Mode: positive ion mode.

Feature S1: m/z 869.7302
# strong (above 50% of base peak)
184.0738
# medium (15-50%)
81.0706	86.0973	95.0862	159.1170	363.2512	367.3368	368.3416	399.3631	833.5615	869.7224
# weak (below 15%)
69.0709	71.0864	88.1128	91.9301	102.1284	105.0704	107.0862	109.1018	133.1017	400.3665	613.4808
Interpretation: Small ions: 133.1017 C10H13+, 109.1018 C8H13+, 107.0862 C8H11+, 105.0704 C8H9+, 102.1284 C6H16N+, 95.0862 C7H11+, 88.1128 C5H14N+, 86.0973 C5H12N+, 81.0706 C6H9+, 71.0864 C5H11+, 69.0709 C5H9+. It comes off at 919 s.

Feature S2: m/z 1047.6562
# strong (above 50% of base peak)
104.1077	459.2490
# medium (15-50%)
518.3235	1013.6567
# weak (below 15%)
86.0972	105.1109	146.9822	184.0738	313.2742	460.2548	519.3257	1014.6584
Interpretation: Small ions: 104.1077 C5H14NO+, 86.0972 C5H12N+. It comes off at 234 s.

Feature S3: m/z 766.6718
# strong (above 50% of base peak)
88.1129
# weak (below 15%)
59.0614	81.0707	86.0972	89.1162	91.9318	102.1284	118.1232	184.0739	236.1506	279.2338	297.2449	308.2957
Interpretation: Small ions: 102.1284 C6H16N+, 88.1129 C5H14N+, 59.0614 C2H7N2+. It comes off at 870 s.

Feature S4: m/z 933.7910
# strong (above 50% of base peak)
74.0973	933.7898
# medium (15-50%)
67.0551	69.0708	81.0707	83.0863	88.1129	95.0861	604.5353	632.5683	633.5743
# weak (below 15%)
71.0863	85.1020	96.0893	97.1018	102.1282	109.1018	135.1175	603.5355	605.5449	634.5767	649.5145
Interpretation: Ion formula probably C59H106NaO6+. It comes off at 1022 s.

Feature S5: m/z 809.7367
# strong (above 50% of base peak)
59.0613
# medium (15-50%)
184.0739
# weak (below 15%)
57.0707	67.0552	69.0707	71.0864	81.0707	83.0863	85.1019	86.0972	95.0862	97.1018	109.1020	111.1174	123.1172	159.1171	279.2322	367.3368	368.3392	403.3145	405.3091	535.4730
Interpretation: Ion formula probably C49H97N2O6+. This ion alone may not settle the call. It comes off at 970 s.
Peaks:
  279.2322 C18H31O2+
  159.1171 C12H15+
  123.1172 C9H15+
  111.1174 C8H15+
  109.1020 C8H13+
  97.1018 C7H13+
  95.0862 C7H11+
  83.0863 C6H11+
  81.0707 C6H9+
  71.0864 C5H11+
  69.0707 C5H9+
  67.0552 C5H7+
  59.0613 C2H7N2+
  57.0707 C4H9+

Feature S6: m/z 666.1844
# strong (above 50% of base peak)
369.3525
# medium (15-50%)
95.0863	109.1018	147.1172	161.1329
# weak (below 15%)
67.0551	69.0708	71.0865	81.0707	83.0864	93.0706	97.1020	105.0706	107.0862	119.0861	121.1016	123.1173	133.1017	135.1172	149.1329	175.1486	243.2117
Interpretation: Small ions: 135.1172 C10H15+, 133.1017 C10H13+, 123.1173 C9H15+, 121.1016 C9H13+, 119.0861 C9H11+, 109.1018 C8H13+, 107.0862 C8H11+, 105.0706 C8H9+, 95.0863 C7H11+, 83.0864 C6H11+, 81.0707 C6H9+. It comes off at 1022 s.

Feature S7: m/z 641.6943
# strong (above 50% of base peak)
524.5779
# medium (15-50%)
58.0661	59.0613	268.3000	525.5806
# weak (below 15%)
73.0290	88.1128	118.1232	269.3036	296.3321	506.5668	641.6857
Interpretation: Small ions: 118.1232 C6H16NO+, 88.1128 C5H14N+, 73.0290 C3H5O2+, 59.0613 C2H7N2+, 58.0661 C3H8N+. It comes off at 833 s.

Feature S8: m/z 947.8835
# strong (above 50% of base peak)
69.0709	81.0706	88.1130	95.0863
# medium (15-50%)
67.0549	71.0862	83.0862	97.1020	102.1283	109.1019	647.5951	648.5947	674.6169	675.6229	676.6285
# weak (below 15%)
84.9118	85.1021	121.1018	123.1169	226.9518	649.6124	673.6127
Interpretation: Ion formula probably C59H115N2O6+. This ion alone may not settle the call. It comes off at 1049 s.
Peaks:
  676.6285 C43H82NO4+
  674.6169 C43H80NO4+
  649.6124 C42H81O4+
  648.5947 C41H78NO4+
  647.5951 C37H79N2O6+
  123.1169 C9H15+
  121.1018 C9H13+
  109.1019 C8H13+
  102.1283 C6H16N+
  97.1020 C7H13+
  95.0863 C7H11+
  88.1130 C5H14N+
  85.1021 C6H13+
  83.0862 C6H11+
  81.0706 C6H9+
  71.0862 C5H11+
  69.0709 C5H9+
  67.0549 C5H7+

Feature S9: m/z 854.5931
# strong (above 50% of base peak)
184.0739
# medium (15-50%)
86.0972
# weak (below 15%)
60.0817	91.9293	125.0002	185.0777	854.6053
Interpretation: Ion formula probably C45H86NNaO10P+. This ion alone may not settle the call. It comes off at 777 s.
Peaks:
  86.0972 C5H12N+

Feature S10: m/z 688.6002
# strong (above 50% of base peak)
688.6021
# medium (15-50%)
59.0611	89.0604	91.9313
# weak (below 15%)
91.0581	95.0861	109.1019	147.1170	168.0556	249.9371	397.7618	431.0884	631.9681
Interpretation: Small ions: 109.1019 C8H13+, 95.0861 C7H11+, 89.0604 C4H9O2+, 59.0611 C2H7N2+. It comes off at 903 s.

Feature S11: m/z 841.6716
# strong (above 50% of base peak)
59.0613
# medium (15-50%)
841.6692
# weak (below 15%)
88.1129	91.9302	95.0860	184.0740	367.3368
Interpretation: Ion formula probably C51H94KO6+. This ion alone may not settle the call. Much of the strong signal is not assigned to this ion. It comes off at 969 s.

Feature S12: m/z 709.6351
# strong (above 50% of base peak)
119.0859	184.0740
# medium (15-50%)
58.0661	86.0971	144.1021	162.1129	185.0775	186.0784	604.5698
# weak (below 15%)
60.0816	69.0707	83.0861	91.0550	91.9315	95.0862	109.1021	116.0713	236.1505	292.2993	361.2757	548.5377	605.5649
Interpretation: Small ions: 119.0859 C9H11+, 116.0713 C5H10NO2+, 109.1021 C8H13+, 95.0862 C7H11+, 91.0550 C7H7+, 86.0971 C5H12N+, 83.0861 C6H11+, 69.0707 C5H9+, 60.0816 C3H10N+, 58.0661 C3H8N+. It comes off at 753 s.

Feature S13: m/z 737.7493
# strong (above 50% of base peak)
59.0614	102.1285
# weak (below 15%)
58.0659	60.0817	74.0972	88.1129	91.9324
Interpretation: Ranked ion formulas (unconfirmed): C47H97N2O3+ (score 0.85, explains 79%). The first would be C47H96N2O3 as [M+H]+. Under C47H97N2O3+: assigned ions: 102.1285 C6H16N+, 88.1129 C5H14N+, 60.0817 C3H10N+, 59.0614 C2H7N2+. It comes off at 891 s.

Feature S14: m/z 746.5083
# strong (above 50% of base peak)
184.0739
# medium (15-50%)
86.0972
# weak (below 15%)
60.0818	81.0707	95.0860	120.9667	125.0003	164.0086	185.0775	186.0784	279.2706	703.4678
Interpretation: Ion formula probably C41H74NNaO7P+. Likely class: Glycerophospholipids. It comes off at 768 s.
Peaks:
  164.0086 C2H8NNaO4P+
  86.0972 C5H12N+

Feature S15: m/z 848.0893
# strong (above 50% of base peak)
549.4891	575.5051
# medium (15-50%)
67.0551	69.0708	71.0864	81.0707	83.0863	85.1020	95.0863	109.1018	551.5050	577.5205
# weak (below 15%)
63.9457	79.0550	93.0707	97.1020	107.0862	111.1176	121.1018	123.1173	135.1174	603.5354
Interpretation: Small ions: 135.1174 C10H15+, 123.1173 C9H15+, 121.1018 C9H13+, 111.1176 C8H15+, 109.1018 C8H13+, 107.0862 C8H11+, 97.1020 C7H13+, 95.0863 C7H11+, 93.0707 C7H9+, 85.1020 C6H13+, 83.0863 C6H11+, 81.0707 C6H9+, 79.0550 C6H7+, 71.0864 C5H11+, 69.0708 C5H9+, 67.0551 C5H7+. It comes off at 990 s.

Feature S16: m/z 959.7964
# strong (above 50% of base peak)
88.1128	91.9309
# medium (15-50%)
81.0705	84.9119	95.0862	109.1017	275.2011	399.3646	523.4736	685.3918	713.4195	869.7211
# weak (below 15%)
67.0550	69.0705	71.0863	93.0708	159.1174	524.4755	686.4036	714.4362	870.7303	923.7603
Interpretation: Small ions: 159.1174 C12H15+, 109.1017 C8H13+, 95.0862 C7H11+, 93.0708 C7H9+, 88.1128 C5H14N+, 81.0705 C6H9+, 71.0863 C5H11+, 69.0705 C5H9+, 67.0550 C5H7+. It comes off at 930 s.

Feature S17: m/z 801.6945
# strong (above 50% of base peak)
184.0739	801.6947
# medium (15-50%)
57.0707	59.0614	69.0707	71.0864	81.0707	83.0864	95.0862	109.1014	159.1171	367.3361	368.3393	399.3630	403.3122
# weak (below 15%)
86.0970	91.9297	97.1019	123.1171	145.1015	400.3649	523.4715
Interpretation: Small ions: 109.1014 C8H13+, 97.1019 C7H13+, 95.0862 C7H11+, 86.0970 C5H12N+, 83.0864 C6H11+, 81.0707 C6H9+, 71.0864 C5H11+, 69.0707 C5H9+, 59.0614 C2H7N2+, 57.0707 C4H9+. It comes off at 989 s.

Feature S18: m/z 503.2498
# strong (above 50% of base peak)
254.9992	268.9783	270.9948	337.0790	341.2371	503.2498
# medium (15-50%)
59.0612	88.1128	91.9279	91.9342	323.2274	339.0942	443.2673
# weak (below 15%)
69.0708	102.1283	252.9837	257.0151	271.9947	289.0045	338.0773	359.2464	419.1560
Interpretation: Small ions: 102.1283 C6H16N+, 88.1128 C5H14N+, 69.0708 C5H9+, 59.0612 C2H7N2+. It comes off at 408 s.

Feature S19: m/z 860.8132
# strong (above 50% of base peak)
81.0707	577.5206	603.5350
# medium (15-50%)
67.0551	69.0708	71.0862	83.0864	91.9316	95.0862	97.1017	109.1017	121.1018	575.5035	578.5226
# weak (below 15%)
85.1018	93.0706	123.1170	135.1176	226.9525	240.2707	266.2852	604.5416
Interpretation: Likely formula C55H102O5 ([M+NH4]+, ion C55H106NO5+). It comes off at 1031 s.
Peaks:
  603.5350 C39H71O4+
  577.5206 C37H69O4+
  575.5035 C37H67O4+
  266.2852 C18H36N+
  240.2707 C16H34N+
  135.1176 C10H15+
  123.1170 C9H15+
  121.1018 C9H13+
  109.1017 C8H13+
  97.1017 C7H13+
  95.0862 C7H11+
  93.0706 C7H9+
  85.1018 C6H13+
  83.0864 C6H11+
  81.0707 C6H9+
  71.0862 C5H11+
  69.0708 C5H9+
  67.0551 C5H7+

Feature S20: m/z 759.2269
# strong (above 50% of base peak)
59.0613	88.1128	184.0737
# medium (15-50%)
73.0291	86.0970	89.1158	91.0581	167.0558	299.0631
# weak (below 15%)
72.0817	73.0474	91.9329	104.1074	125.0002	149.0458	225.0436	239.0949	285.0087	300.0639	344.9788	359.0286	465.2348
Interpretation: Small ions: 104.1074 C5H14NO+, 88.1128 C5H14N+, 86.0970 C5H12N+, 73.0291 C3H5O2+, 72.0817 C4H10N+, 59.0613 C2H7N2+. It comes off at 297 s.

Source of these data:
Source: Homo sapiens
Mass spectrometer: Q-Exactive
Preparation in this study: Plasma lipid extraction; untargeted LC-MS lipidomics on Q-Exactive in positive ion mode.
Method: positive mode LC-MS, Q-Exactive
Clinical group: normal control
Material: plasma
Data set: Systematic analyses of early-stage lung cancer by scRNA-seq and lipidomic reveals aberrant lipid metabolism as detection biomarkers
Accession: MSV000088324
